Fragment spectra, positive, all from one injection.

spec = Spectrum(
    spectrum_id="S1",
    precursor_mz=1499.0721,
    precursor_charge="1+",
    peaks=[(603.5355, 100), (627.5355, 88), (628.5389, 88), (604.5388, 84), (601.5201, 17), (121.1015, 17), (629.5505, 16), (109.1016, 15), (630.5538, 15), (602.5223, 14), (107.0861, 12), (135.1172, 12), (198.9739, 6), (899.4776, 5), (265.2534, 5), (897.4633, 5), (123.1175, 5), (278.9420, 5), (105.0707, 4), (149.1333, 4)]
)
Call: Composition C83H154NO17P2+; not identified further. Some main peaks are unassigned, so the spectrum may be mixed. Eluted at 10.1 min. CE 40.

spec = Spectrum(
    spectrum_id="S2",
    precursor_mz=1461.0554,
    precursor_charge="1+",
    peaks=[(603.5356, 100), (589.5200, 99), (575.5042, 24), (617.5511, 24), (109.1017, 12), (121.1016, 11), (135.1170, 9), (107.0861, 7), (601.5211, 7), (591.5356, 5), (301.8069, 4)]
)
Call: Fragments with one fitting formula: 121.1016 C9H13+, 109.1017 C8H13+, 107.0861 C8H11+. No formula scored well. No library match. Eluted at 10.1 min. CE 40.

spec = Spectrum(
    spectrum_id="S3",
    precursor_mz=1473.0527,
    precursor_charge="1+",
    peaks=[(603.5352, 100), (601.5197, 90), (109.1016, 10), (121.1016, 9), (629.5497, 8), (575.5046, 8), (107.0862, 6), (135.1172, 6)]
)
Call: Composition C81H152NO17P2+; not identified further. Some main peaks are unassigned, so the spectrum may be mixed. Eluted at 10.2 min. CE 40.

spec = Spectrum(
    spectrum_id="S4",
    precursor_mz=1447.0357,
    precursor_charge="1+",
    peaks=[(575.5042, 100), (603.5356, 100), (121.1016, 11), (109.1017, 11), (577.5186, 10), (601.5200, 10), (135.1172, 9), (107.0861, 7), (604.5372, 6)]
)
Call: Composition C79H150NO17P2+; not identified further. Some main peaks are unassigned, so the spectrum may be mixed. Eluted at 10.2 min. CE 40.

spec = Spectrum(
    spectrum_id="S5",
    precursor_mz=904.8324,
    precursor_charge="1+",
    peaks=[(102.1284, 100), (85.1020, 11, "C6H13+"), (74.0973, 6)]
)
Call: Best ion formula, uncertain: C57H110NO6+. Eluted at 10.2 min. CE 40.

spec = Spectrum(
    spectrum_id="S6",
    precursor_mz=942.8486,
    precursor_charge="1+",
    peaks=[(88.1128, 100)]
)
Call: Best ion formula, uncertain: C60H112NO6+. Eluted at 10.2 min. CE 40.

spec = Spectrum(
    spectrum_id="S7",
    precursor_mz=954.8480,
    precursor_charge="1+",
    peaks=[(102.1284, 100), (85.1020, 12, "C6H13+"), (88.1129, 9), (74.0973, 5)]
)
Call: Best ion formula, uncertain: C61H112NO6+. Eluted at 10.1 min. CE 40.

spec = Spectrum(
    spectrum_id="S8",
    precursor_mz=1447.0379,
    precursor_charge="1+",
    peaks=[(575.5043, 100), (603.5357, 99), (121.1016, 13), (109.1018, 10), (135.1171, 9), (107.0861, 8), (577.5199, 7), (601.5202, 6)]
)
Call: Composition C79H150NO17P2+; not identified further. Some main peaks are unassigned, so the spectrum may be mixed. Eluted at 10.1 min. CE 40.

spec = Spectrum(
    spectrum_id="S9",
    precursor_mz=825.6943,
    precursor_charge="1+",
    peaks=[(825.6958, 100, "C51H94NaO6+ (precursor)"), (81.0707, 23, "C6H9+"), (67.0551, 21, "C5H7+"), (95.0862, 20, "C7H11+"), (83.0863, 15, "C6H11+"), (69.0706, 15, "C5H9+"), (571.4709, 14), (71.0865, 12, "C5H11+"), (121.1013, 10, "C9H13+"), (79.0551, 9, "C6H7+"), (301.7852, 9), (93.0709, 8, "C7H9+"), (109.1018, 8, "C8H13+"), (569.4546, 7), (97.1020, 7, "C7H13+"), (135.1172, 6, "C10H15+"), (107.0863, 6, "C8H11+"), (111.0814, 5, "C7H11O+"), (85.1023, 4, "C6H13+"), (549.4863, 4), (543.4369, 4), (597.4880, 4, "C37H66NaO4+")]
)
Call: Ion C51H94NaO6+, likely [M+Na]+ of C51H94O6; structure open. Eluted at 10.2 min. CE 40.

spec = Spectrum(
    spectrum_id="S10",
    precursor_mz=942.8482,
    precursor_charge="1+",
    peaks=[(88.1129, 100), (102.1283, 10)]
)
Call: Best ion formula, uncertain: C60H112NO6+. Eluted at 10.2 min. CE 40.

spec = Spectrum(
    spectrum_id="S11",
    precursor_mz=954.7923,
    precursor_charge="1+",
    peaks=[(609.5250, 100), (71.0864, 84, "C5H11+"), (85.1020, 58, "C6H13+"), (102.1284, 53), (91.0550, 36, "C7H7+"), (88.1128, 35), (79.0550, 20, "C6H7+"), (81.0707, 19, "C6H9+"), (67.0551, 19, "C5H7+"), (131.0858, 17, "C10H11+"), (93.0706, 17, "C7H9+"), (105.0704, 16, "C8H9+"), (117.0702, 14, "C9H9+"), (95.0863, 11, "C7H11+"), (119.0860, 11, "C9H11+"), (129.0704, 10, "C10H9+"), (145.1012, 9, "C11H13+"), (695.5009, 8), (293.2263, 8), (143.0854, 8), (133.1014, 8, "C10H13+"), (311.2368, 8)]
)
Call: Best ion formula, uncertain: C63H104NO5+. Eluted at 10.2 min. CE 40.

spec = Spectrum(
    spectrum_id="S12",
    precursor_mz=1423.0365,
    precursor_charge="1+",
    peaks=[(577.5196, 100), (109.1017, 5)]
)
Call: Composition C77H150NO17P2+; not identified further. Some main peaks are unassigned, so the spectrum may be mixed. Eluted at 10.2 min. CE 40.

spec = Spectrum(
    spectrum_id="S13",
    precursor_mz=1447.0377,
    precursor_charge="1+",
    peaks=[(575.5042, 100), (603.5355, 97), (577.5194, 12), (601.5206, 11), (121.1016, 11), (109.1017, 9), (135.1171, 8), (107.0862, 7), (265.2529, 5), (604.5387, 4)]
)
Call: Composition C79H150NO17P2+; not identified further. Some main peaks are unassigned, so the spectrum may be mixed. Eluted at 10.2 min. CE 40.

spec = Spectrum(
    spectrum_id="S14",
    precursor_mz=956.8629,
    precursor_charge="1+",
    peaks=[(102.1284, 100), (85.1019, 13, "C6H13+"), (71.0864, 5, "C5H11+")]
)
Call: Best ion formula, uncertain: C61H114NO6+. Eluted at 10.2 min. CE 40.

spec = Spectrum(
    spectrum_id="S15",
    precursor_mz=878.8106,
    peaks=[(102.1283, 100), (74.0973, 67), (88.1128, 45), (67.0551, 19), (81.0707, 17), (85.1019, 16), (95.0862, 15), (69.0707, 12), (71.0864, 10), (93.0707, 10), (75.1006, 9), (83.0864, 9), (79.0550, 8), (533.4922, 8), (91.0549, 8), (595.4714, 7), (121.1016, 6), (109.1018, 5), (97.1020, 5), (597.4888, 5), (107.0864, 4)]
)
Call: Best ion formula, uncertain: C55H106NO6+. The selected precursor is its M+2 isotope peak. The spectrum may be mixed. Eluted at 10.2 min. CE 40.

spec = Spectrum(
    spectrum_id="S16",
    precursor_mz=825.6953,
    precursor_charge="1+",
    peaks=[(825.6962, 100, "C51H94NaO6+ (precursor)"), (74.0974, 35), (69.0708, 21, "C5H9+"), (81.0708, 20, "C6H9+"), (95.0864, 19, "C7H11+"), (67.0550, 18, "C5H7+"), (83.0864, 12, "C6H11+"), (71.0864, 11, "C5H11+"), (571.4687, 9), (93.0705, 9, "C7H9+"), (109.1017, 8, "C8H13+"), (543.4400, 7, "C33H60NaO4+"), (97.1020, 6, "C7H13+"), (79.0552, 6, "C6H7+"), (85.1022, 6, "C6H13+"), (135.1179, 6, "C10H15+"), (121.1017, 6, "C9H13+"), (597.4894, 5, "C37H66NaO4+"), (549.4880, 4, "C33H66NaO4+"), (301.8100, 4), (569.4522, 4), (301.7696, 3)]
)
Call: Composition C51H94NaO6+; not identified further. Eluted at 10.1 min. CE 40.

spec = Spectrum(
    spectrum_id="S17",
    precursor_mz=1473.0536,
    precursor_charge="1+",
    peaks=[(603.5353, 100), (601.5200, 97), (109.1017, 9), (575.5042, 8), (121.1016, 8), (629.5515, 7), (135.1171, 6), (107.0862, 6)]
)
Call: Composition C81H152NO17P2+; not identified further. Some main peaks are unassigned, so the spectrum may be mixed. Eluted at 10.1 min. CE 40.

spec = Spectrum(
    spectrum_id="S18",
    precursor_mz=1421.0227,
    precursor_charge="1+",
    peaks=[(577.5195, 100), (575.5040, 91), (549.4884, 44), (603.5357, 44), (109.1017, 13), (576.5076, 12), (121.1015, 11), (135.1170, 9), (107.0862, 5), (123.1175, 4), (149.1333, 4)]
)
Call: Composition C77H148NO17P2+; not identified further. Some main peaks are unassigned, so the spectrum may be mixed. Eluted at 10.1 min. CE 40.

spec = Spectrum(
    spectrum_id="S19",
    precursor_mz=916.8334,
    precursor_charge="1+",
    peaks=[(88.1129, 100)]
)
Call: Best ion formula, uncertain: C58H110NO6+. Eluted at 10.1 min. CE 40.

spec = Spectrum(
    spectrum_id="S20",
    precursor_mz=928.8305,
    peaks=[(74.0973, 100), (671.5042, 14), (91.0550, 12, "C7H7+"), (88.1129, 8), (79.0551, 8, "C6H7+"), (67.0551, 7, "C5H7+"), (105.0706, 5, "C8H9+"), (81.0706, 5, "C6H9+"), (93.0705, 5, "C7H9+"), (385.2730, 4)]
)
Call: Best ion formula, uncertain: C59H110NO6+. Eluted at 10.2 min. CE 40.

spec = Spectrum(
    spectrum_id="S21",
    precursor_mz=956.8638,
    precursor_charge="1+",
    peaks=[(102.1283, 100), (85.1020, 12, "C6H13+")]
)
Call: Best ion formula, uncertain: C61H114NO6+. Eluted at 10.2 min. CE 40.

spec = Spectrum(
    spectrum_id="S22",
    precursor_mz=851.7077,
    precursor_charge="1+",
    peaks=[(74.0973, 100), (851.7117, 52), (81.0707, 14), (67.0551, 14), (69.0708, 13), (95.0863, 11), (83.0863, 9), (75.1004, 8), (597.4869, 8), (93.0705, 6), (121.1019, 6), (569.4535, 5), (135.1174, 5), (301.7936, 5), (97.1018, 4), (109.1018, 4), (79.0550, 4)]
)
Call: Best ion formula, uncertain: C53H96NaO6+. Eluted at 10.1 min. CE 40.

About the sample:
Sample origin: Homo sapiens; Rickettsia parkeri
Mass spectrometer: Thermo Q Exactive HF hybrid Orbitrap
Sample metadata: material: A549 cells; time: 4 days; treatment: Rickettsia parkeri infection; strain: A549
Study: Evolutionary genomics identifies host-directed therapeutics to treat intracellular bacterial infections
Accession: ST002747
